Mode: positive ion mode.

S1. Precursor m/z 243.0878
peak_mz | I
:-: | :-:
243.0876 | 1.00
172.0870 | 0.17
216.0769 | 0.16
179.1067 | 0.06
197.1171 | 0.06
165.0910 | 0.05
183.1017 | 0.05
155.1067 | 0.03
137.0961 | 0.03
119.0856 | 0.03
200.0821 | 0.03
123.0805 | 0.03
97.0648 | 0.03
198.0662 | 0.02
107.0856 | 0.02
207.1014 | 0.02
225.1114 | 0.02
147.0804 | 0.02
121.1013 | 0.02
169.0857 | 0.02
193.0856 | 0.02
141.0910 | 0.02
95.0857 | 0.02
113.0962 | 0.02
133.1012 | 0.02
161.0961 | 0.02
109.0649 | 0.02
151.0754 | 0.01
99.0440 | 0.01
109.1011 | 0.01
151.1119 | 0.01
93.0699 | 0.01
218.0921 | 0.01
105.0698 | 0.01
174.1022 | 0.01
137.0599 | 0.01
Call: Likely lumichrome, Cc1cc2nc3[nH]c(=O)[nH]c(=O)c3nc2cc1C or a close isomer (C12H10N4O2, [M+H]+). tR 5.3 min.

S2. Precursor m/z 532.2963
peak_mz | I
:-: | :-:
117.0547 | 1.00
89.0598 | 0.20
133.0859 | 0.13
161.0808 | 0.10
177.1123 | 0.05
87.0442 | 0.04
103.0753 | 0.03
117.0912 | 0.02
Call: [M+NH4]+ of C22H42O13; a weak lead is COC(=O)COCCOCCOCCOCCOCCOCCOCCOCCOCC(=O)OC or something close to it. Likely class: Carboxylic acids and derivatives. tR 5.7 min.
Assigned peaks: m/z 177.1123 C8H17O4+; m/z 161.0808 C7H13O4+; m/z 133.0859 C6H13O3+; m/z 117.0547 C5H9O3+; m/z 89.0598 C4H9O2+; m/z 87.0442 C4H7O2+
Chance of each structure for C22H42O13 [M+NH4]+: 42% COC(=O)COCCOCCOCCOCCOCCOCCOCCOCCOCC(=O)OC; 26% O=C(O)CCOCCOCCOCCOCCOCCOCCOCCOCCOCCC(=O)O; 32% something else

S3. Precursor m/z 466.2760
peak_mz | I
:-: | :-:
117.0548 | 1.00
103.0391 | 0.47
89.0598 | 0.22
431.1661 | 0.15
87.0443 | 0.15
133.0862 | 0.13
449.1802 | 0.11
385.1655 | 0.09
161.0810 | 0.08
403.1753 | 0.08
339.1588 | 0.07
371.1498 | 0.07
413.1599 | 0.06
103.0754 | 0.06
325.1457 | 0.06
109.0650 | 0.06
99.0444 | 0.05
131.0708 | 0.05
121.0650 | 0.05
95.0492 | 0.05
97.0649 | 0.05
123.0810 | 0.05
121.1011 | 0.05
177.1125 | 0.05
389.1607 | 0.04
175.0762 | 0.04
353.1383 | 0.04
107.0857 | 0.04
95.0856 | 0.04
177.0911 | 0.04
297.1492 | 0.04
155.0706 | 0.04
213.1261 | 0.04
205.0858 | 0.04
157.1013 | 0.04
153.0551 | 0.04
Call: By mass alone: 161.0810 C7H13O4+, 133.0862 C6H13O3+, 117.0548 C5H9O3+, 109.0650 C7H9O+, 103.0754 C5H11O2+, 103.0391 C4H7O3+, 99.0444 C5H7O2+, 89.0598 C4H9O2+, 87.0443 C4H7O2+. Commonly read as 89.0598 (polyethylene glycol unit), though other structures fit. tR 6.0 min.

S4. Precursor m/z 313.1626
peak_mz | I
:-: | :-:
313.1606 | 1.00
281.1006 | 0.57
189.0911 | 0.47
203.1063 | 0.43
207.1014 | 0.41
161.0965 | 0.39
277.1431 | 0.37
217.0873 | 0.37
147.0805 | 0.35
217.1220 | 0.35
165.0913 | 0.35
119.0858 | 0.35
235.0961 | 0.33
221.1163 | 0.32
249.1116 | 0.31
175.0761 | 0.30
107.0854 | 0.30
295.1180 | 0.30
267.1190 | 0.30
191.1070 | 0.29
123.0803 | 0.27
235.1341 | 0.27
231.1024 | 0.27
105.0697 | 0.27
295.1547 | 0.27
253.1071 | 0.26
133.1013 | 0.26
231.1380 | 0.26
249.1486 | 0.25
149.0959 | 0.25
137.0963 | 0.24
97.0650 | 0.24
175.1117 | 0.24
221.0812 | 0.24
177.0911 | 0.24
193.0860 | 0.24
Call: Best ion formula, uncertain: C14H26NaO6+. This ion alone may not settle the call. tR 5.7 min.
Assigned peaks: m/z 313.1606 C14H26NaO6+ precursor; m/z 217.1220 C14H17O2+ (H9NaO4 lost); m/z 207.1014 C12H15O3+; m/z 203.1063 C13H15O2+; m/z 193.0860 C11H13O3+; m/z 191.1070 C12H15O2+; m/z 189.0911 C12H13O2+; m/z 177.0911 C11H13O2+; m/z 175.1117 C12H15O+; m/z 175.0761 C11H11O2+; m/z 165.0913 C10H13O2+; m/z 161.0965 C11H13O+; m/z 149.0959 C10H13O+; m/z 147.0805 C10H11O+; m/z 137.0963 C9H13O+; m/z 133.1013 C10H13+; m/z 119.0858 C9H11+; m/z 107.0854 C8H11+; m/z 105.0697 C8H9+; m/z 97.0650 C6H9O+

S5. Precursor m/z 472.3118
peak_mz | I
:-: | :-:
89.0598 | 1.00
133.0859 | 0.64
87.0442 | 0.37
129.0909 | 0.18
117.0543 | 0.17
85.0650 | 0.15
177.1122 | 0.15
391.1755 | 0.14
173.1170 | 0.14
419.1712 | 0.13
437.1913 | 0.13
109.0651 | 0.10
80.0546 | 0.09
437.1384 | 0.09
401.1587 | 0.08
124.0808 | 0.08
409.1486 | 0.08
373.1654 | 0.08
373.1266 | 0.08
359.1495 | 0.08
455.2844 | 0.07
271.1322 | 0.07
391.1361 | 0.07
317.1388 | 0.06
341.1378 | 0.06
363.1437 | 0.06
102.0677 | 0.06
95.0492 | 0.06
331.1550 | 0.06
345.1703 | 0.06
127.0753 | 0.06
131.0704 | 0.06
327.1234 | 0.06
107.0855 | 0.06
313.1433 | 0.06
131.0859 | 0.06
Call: [M+NH4]+ of C21H42O10; a weak lead is C=CCOCCOCCOCCOCCOCCOCCOCCOCCOCCO or something close to it. Likely class: Organooxygen compounds. tR 5.5 min.
Assigned peaks: m/z 455.2844 C21H43O10+ (NH3 lost); m/z 177.1122 C8H17O4+; m/z 173.1170 C9H17O3+; m/z 133.0859 C6H13O3+; m/z 131.0859 C10H11+; m/z 131.0704 C6H11O3+; m/z 129.0909 C7H13O2+; m/z 127.0753 C7H11O2+; m/z 117.0543 C5H9O3+; m/z 109.0651 C7H9O+; m/z 107.0855 C8H11+; m/z 95.0492 C6H7O+; m/z 89.0598 C4H9O2+; m/z 87.0442 C4H7O2+; m/z 85.0650 C5H9O+
Chance of each structure for C21H42O10 [M+NH4]+: 33% C=CCOCCOCCOCCOCCOCCOCCOCCOCCOCCO; 67% something else

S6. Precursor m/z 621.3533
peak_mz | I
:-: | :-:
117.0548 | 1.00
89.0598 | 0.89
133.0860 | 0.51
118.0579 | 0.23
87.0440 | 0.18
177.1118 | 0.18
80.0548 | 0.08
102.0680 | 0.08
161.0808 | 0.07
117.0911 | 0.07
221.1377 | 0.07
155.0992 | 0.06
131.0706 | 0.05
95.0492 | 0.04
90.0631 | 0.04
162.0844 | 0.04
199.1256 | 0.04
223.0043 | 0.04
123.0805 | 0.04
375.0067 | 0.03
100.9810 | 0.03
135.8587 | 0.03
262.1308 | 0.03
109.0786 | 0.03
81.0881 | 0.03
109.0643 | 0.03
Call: Best ion formula, uncertain: C26H54NO15+. What was isolated is the M+1 isotope of that ion. tR 5.9 min.

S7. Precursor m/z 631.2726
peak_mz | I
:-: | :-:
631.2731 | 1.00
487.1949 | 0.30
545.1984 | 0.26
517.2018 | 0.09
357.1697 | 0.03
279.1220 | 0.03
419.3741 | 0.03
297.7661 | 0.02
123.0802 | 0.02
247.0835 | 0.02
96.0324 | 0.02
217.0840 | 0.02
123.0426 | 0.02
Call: Best ion formula, uncertain: C31H44NaO12+. tR 6.4 min.
Assigned peaks: m/z 631.2731 C31H44NaO12+ precursor; m/z 545.1984 C26H34NaO11+ (C5H10O lost); m/z 487.1949 C24H32NaO9+; m/z 357.1697 C21H25O5+; m/z 279.1220 C15H19O5+; m/z 217.0840 C11H14NaO3+; m/z 123.0426 C5H8NaO2+

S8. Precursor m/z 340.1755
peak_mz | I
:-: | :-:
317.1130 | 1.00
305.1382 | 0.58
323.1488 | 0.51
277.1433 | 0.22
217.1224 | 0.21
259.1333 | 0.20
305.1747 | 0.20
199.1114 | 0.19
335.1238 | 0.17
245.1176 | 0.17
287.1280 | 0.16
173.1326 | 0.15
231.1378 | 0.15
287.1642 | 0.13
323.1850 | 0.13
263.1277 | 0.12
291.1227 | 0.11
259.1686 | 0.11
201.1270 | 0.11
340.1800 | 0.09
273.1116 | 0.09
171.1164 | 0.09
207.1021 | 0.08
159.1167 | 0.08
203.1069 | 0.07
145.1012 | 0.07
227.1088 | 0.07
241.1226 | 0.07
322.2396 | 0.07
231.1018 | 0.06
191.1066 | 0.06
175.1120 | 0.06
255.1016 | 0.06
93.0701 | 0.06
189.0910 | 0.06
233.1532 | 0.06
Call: Ion C17H26NO6+, likely [M+NH4]+ of C17H22O6; structure open. tR 6.3 min.
Assigned peaks: m/z 323.1488 C17H23O6+ (NH3 lost); m/z 305.1382 C17H21O5+ (H2O + NH3 lost); m/z 291.1227 C16H19O5+ (CH7NO lost); m/z 287.1280 C17H19O4+ (2 H2O + NH3 lost); m/z 277.1433 C16H21O4+ (CH5NO2 lost); m/z 273.1116 C16H17O4+ (CH9NO2 lost); m/z 263.1277 C15H19O4+ (C2H7NO2 lost); m/z 259.1333 C16H19O3+ (CH7NO3 lost); m/z 255.1016 C16H15O3+ (CH11NO3 lost); m/z 245.1176 C15H17O3+ (C2H9NO3 lost); m/z 241.1226 C16H17O2+ (CH9NO4 lost); m/z 233.1532 C15H21O2+; m/z 231.1378 C15H19O2+; m/z 231.1018 C14H15O3+; m/z 217.1224 C14H17O2+; m/z 207.1021 C12H15O3+; m/z 203.1069 C13H15O2+; m/z 201.1270 C14H17O+; m/z 199.1114 C14H15O+; m/z 191.1066 C12H15O2+; m/z 189.0910 C12H13O2+; m/z 175.1120 C12H15O+; m/z 173.1326 C13H17+; m/z 171.1164 C13H15+; m/z 159.1167 C12H15+; m/z 145.1012 C11H13+; m/z 93.0701 C7H9+

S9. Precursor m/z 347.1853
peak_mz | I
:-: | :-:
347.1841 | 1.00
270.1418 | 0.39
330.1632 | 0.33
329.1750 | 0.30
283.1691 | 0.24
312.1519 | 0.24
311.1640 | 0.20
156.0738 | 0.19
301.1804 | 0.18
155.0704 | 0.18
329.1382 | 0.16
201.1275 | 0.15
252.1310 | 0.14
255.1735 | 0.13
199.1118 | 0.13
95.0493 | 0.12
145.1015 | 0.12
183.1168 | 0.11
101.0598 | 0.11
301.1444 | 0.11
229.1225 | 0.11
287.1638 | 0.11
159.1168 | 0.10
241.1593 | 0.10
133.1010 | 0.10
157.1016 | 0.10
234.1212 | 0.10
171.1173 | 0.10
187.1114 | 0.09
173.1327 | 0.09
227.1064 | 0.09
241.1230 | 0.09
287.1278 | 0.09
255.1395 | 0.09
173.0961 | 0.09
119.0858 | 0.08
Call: Ion C20H27O5+, likely [M+H]+ of C20H26O5; structure open. tR 6.8 min.
Assigned peaks: m/z 347.1841 C20H27O5+ precursor; m/z 329.1750 C20H25O4+ (H2O lost); m/z 311.1640 C20H23O3+ (2 H2O lost); m/z 301.1804 C19H25O3+ (CH2O2 lost); m/z 301.1444 C18H21O4+ (C2H6O lost); m/z 287.1638 C18H23O3+ (C2H4O2 lost); m/z 287.1278 C17H19O4+ (C3H8O lost); m/z 283.1691 C19H23O2+ (CH2O2 + H2O lost); m/z 241.1593 C17H21O+; m/z 241.1230 C16H17O2+; m/z 229.1225 C15H17O2+; m/z 227.1064 C15H15O2+; m/z 201.1275 C14H17O+; m/z 199.1118 C14H15O+; m/z 187.1114 C13H15O+; m/z 183.1168 C14H15+; m/z 173.1327 C13H17+; m/z 173.0961 C12H13O+; m/z 171.1173 C13H15+; m/z 159.1168 C12H15+; m/z 157.1016 C12H13+; m/z 155.0704 C8H11O3+; m/z 145.1015 C11H13+; m/z 133.1010 C10H13+; m/z 119.0858 C9H11+; m/z 101.0598 C5H9O2+; m/z 95.0493 C6H7O+

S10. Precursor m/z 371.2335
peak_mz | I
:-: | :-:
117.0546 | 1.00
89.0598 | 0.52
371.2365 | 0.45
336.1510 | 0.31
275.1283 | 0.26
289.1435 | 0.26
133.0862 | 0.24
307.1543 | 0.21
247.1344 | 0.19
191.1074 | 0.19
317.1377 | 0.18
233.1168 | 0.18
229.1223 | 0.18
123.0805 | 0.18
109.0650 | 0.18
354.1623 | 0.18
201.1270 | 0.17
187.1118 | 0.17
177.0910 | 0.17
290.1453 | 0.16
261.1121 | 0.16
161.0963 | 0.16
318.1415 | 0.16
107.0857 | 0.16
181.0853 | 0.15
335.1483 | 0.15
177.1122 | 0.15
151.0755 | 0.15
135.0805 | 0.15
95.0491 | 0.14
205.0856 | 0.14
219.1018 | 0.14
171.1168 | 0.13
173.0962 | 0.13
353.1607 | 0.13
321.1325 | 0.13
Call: By mass alone: 171.1168 C13H15+, 151.0755 C9H11O2+, 135.0805 C9H11O+, 133.0862 C6H13O3+, 117.0546 C5H9O3+, 109.0650 C7H9O+, 107.0857 C8H11+, 95.0491 C6H7O+, 89.0598 C4H9O2+. Commonly read as 133.0862 (polyethylene glycol unit), 89.0598 (polyethylene glycol unit), though other structures fit. tR 5.5 min.

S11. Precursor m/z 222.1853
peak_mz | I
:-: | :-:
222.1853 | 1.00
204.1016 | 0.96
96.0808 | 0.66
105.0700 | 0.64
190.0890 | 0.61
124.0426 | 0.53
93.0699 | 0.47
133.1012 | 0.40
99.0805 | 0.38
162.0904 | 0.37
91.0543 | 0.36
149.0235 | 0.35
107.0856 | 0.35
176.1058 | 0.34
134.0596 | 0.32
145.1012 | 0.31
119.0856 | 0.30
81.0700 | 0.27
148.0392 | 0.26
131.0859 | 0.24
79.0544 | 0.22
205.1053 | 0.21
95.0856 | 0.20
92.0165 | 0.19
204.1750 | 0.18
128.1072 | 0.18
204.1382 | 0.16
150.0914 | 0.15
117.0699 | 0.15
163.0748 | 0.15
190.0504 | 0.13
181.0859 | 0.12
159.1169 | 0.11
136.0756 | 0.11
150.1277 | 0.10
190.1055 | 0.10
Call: Composition C14H24NO+; not identified further. tR 5.3 min.
Assigned peaks: m/z 222.1853 C14H24NO+ precursor; m/z 204.1750 C14H22N+ (H2O lost); m/z 159.1169 C12H15+ (C2H9NO lost); m/z 150.1277 C10H16N+ (C4H8O lost); m/z 150.0914 C9H12NO+ (C5H12 lost); m/z 145.1012 C11H13+ (C3H11NO lost); m/z 136.0756 C8H10NO+ (C6H14 lost); m/z 133.1012 C10H13+ (C4H11NO lost); m/z 128.1072 C7H14NO+ (C7H10 lost); m/z 119.0856 C9H11+; m/z 117.0699 C9H9+; m/z 107.0856 C8H11+; m/z 105.0700 C8H9+; m/z 99.0805 C6H11O+; m/z 96.0808 C6H10N+; m/z 95.0856 C7H11+; m/z 93.0699 C7H9+; m/z 91.0543 C7H7+; m/z 81.0700 C6H9+; m/z 79.0544 C6H7+

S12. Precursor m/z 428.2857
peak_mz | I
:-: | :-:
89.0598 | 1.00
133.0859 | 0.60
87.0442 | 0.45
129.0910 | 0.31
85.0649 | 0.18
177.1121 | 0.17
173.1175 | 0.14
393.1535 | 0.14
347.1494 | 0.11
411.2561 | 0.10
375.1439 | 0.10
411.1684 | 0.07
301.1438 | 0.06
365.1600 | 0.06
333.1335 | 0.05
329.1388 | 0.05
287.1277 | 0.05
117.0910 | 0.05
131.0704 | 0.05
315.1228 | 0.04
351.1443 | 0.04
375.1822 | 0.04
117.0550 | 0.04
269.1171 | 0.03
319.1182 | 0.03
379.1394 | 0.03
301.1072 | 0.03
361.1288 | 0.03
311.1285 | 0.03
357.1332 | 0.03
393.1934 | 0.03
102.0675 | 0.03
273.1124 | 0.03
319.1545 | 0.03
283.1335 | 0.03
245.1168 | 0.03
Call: [M+NH4]+ of C19H38O9; a weak lead is C=CCOCCOCCOCCOCCOCCOCCOCCOCCO or something close to it. tR 5.3 min.
Assigned peaks: m/z 177.1121 C8H17O4+; m/z 173.1175 C9H17O3+; m/z 133.0859 C6H13O3+; m/z 131.0704 C6H11O3+; m/z 129.0910 C7H13O2+; m/z 117.0910 C6H13O2+; m/z 89.0598 C4H9O2+; m/z 87.0442 C4H7O2+; m/z 85.0649 C5H9O+
Chance of each structure for C19H38O9 [M+NH4]+: 33% C=CCOCCOCCOCCOCCOCCOCCOCCOCCO; 5% C=C(C)OCCOCCOCCOCCOCCOCCOCCOCCO; 62% something else

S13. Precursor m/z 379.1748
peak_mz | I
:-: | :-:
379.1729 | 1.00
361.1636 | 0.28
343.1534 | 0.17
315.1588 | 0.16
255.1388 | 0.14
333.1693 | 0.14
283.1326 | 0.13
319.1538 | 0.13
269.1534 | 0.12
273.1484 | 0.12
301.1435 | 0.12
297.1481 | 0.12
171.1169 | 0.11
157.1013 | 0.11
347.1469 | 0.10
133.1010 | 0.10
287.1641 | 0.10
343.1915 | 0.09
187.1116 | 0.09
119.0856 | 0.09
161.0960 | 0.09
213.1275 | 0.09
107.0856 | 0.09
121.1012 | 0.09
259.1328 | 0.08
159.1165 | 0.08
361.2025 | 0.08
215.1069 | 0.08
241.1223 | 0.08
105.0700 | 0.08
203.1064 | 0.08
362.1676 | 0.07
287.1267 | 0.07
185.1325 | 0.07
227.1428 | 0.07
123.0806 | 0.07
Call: Losses from the precursor: H2O to 361.1636, 2 H2O to 343.1534, CH2O2 to 333.1693, CH2O2 + H2O to 315.1588. By mass alone: 171.1169 C13H15+, 159.1165 C12H15+, 157.1013 C12H13+, 133.1010 C10H13+, 121.1012 C9H13+, 119.0856 C9H11+, 107.0856 C8H11+, 105.0700 C8H9+. tR 6.9 min.

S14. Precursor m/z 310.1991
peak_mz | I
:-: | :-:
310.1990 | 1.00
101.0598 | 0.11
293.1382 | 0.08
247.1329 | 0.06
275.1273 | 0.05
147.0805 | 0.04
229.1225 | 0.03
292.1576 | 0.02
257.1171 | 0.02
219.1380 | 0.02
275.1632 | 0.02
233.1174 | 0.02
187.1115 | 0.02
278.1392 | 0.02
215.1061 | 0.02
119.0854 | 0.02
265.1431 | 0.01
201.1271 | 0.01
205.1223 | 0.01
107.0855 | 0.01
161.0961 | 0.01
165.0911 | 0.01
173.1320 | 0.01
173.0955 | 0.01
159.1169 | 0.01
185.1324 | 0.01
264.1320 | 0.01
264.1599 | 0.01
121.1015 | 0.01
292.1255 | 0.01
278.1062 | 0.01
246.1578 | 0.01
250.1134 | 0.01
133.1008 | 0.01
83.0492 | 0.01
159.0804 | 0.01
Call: Composition C15H29NNaO4+; not identified further. This ion alone may not settle the call. tR 6.3 min.

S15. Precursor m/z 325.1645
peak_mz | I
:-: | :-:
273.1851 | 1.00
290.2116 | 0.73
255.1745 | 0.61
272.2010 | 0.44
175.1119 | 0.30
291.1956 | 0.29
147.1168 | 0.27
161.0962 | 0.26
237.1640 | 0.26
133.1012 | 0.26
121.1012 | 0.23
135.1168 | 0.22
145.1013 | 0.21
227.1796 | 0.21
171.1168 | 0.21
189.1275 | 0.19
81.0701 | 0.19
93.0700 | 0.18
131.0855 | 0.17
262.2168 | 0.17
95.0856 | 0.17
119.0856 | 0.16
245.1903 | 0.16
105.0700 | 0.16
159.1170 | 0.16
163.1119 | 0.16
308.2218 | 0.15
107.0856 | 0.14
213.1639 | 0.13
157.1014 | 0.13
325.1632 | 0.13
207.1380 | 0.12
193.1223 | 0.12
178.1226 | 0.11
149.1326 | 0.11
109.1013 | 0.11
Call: Losses from the precursor: C5H8O4 to 193.1223, C6H10O5 to 163.1119, C6H8O6 to 149.1326, C6H12O6 to 145.1013. By mass alone: 171.1168 C13H15+, 163.1119 C11H15O+, 159.1170 C12H15+, 157.1014 C12H13+, 149.1326 C11H17+, 147.1168 C11H15+, 145.1013 C11H13+, 135.1168 C10H15+, 133.1012 C10H13+, 131.0855 C10H11+, 121.1012 C9H13+, 119.0856 C9H11+, 109.1013 C8H13+, 107.0856 C8H11+, 105.0700 C8H9+, 95.0856 C7H11+, 93.0700 C7H9+, 81.0701 C6H9+. tR 7.0 min.

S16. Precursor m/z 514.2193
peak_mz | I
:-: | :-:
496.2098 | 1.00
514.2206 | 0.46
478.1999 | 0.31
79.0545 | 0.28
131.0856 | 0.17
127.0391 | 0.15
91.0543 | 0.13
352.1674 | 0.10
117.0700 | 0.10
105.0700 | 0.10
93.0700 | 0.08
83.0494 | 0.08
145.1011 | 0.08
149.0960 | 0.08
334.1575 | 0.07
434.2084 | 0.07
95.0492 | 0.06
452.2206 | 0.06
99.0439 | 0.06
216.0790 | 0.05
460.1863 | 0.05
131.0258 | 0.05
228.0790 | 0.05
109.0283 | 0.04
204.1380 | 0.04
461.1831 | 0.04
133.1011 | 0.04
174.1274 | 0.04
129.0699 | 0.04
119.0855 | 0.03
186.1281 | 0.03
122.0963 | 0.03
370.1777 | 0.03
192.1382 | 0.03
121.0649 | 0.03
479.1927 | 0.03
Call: Losses from the precursor: H2O to 496.2098, C6H10O5 to 352.1674. By mass alone: 149.0960 C10H13O+, 145.1011 C11H13+, 131.0856 C10H11+, 127.0391 C6H7O3+, 117.0700 C9H9+, 105.0700 C8H9+, 99.0439 C5H7O2+, 95.0492 C6H7O+, 93.0700 C7H9+, 91.0543 C7H7+, 83.0494 C5H7O+, 79.0545 C6H7+. Ranked ion formulas (unconfirmed): C24H37NO9P+ (100% of fragment height); C26H37KNO7+ (100% of fragment height). tR 5.4 min.

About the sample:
Source given for the study: environmental samples
Acquired on: Q Exactive
Setting: dark incubation experiment
Extract: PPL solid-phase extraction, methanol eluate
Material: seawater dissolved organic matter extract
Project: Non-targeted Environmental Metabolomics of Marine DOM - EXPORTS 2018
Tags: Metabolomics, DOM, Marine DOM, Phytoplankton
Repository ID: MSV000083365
